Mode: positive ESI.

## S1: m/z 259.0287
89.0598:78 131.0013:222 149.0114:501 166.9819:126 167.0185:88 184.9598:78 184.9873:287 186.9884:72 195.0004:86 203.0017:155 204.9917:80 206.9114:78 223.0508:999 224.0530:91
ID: Mass differences fit HCl to 223.0508. By mass alone: 89.0598 C4H9O2+. No confident formula. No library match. RT 2.7 min.

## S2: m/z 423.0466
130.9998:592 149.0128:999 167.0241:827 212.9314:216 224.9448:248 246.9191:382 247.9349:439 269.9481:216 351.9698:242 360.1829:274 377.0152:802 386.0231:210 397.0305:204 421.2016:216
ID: Tentative formulas, best first: C12H17N4O9P2+ (score 0.23, explains 72%). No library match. RT 2.8 min.

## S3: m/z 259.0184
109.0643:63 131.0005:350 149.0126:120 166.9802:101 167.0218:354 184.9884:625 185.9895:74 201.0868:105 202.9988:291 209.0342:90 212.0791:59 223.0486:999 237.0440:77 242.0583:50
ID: Likely iron adduct ion: FeC10H16O2Cl+. RT 3.6 min.

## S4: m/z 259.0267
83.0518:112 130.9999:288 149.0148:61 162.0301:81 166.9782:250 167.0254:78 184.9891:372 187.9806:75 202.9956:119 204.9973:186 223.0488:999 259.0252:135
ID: Likely metal adduct ion. RT 0.8 min.

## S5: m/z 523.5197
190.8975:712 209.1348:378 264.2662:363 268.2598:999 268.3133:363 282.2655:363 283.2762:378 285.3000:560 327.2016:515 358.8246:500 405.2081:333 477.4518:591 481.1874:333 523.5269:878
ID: Ion formula C33H67N2O2+; adduct and structure open. This scan alone may not settle the call. RT 10.1 min.

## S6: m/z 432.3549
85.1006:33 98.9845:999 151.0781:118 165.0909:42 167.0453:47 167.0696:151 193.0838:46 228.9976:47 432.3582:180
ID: Ion formula probably C28H47O3+. The selected precursor is its M+1 isotope peak. RT 9.2 min.

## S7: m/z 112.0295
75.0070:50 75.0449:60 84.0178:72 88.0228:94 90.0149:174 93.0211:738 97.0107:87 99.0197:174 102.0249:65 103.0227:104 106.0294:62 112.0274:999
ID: No confident formula. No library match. RT 1.5 min.

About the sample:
MS platform: maXis
Study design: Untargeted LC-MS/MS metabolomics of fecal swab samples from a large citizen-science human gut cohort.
Run details: run type: blank
Data set: AmericanGut3K dataset
Tags: Fecal
